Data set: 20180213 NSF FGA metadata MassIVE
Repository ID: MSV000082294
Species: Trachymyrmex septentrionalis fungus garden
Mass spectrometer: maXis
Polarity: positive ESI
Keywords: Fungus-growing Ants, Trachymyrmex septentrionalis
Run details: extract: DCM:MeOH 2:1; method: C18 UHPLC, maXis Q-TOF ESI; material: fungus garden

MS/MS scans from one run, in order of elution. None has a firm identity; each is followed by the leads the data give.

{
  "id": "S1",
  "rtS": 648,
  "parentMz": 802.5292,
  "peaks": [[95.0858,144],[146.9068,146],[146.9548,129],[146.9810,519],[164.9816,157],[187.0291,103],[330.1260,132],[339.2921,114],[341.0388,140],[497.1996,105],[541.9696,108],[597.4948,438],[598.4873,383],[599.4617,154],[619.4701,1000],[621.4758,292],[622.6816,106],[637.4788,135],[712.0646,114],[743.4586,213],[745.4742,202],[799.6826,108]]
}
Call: Losses from the precursor: C3H9N to 743.4586. By mass alone: 95.0858 C7H11+. No confident formula. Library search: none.

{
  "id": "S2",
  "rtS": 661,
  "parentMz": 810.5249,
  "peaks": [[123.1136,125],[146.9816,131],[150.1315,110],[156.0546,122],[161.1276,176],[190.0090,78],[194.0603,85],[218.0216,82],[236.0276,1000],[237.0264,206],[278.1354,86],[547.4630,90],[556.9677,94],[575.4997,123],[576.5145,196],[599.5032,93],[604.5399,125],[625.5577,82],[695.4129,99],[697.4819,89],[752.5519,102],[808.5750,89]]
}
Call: Main product ions: 278.1354 C13H21NNaO4+, 236.0276 C5H12NNaO6P+, 146.9816 C2H5NaO4P+. Tentative composition C42H78NNaO10P+.

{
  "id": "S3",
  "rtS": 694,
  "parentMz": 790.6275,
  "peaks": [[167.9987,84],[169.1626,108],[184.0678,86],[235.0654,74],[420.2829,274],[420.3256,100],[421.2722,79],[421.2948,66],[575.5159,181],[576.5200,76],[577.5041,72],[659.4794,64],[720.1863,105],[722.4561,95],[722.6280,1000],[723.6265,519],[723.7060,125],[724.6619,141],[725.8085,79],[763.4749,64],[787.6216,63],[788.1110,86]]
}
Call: Tentative composition C44H89NO8P+.

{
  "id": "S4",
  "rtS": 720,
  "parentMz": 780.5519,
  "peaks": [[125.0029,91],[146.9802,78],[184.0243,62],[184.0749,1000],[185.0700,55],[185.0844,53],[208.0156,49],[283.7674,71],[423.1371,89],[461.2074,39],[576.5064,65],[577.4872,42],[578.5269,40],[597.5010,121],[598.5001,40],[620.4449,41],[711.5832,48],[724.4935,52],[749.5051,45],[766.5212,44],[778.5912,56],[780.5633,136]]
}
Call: Peaks explained: 576.5064 C33H71NO4P+, 184.0749 C12H10NO+, 184.0243 C7H6NO5+. C44H79NO8P+; most likely C44H78NO8P as [M+H]+. No structure assigned.

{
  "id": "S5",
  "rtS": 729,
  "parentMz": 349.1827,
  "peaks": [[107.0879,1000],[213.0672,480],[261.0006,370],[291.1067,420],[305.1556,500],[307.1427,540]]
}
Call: Tentative composition C18H23F2N4O+. This scan alone may not settle the call.

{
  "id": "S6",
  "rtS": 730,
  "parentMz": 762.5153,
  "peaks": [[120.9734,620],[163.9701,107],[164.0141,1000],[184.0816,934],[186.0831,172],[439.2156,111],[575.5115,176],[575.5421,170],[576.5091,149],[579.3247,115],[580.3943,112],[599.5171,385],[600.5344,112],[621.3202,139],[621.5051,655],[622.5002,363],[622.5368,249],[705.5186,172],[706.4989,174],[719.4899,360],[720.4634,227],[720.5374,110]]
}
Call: Losses from the precursor: C3H6 to 720.4634. No confident formula. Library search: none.

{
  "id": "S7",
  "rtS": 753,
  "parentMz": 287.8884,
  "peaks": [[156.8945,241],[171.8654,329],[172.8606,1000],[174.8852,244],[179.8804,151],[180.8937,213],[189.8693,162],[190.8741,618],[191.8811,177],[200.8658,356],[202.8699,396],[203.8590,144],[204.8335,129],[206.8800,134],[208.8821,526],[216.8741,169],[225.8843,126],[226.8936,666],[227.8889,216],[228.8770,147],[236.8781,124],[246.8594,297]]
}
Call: Tentative composition C4H5Cl2KNO5S+. This scan alone may not settle the call. Much of the strong signal is not assigned to this ion.

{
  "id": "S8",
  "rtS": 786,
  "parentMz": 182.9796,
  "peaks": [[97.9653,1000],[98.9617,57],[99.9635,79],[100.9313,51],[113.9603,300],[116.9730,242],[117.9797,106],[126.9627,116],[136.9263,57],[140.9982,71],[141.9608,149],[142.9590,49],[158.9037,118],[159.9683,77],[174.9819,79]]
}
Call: Likely inorganic or metal-containing ion. This scan alone may not settle the call.

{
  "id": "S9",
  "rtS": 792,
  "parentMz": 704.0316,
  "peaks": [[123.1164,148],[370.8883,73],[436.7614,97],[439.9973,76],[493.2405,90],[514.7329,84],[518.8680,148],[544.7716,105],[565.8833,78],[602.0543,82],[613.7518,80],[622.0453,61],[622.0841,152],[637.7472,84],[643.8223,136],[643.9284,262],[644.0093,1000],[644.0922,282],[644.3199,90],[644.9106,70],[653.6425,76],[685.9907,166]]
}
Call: Losses from the precursor: C2H4O2 to 644.0093. Ranked ion formulas (unconfirmed): C18H21ClF2N3O22+ (44% of fragment height). Top candidate: [M+H]+ of C18H20ClF2N3O22. Under C18H21ClF2N3O22+: fragments: 622.0453 C17H18F2N3O20+, 565.8833 C8H3ClF2N3O22+, 370.8883 C3ClN2O17+, 123.1164 C9H15+. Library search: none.
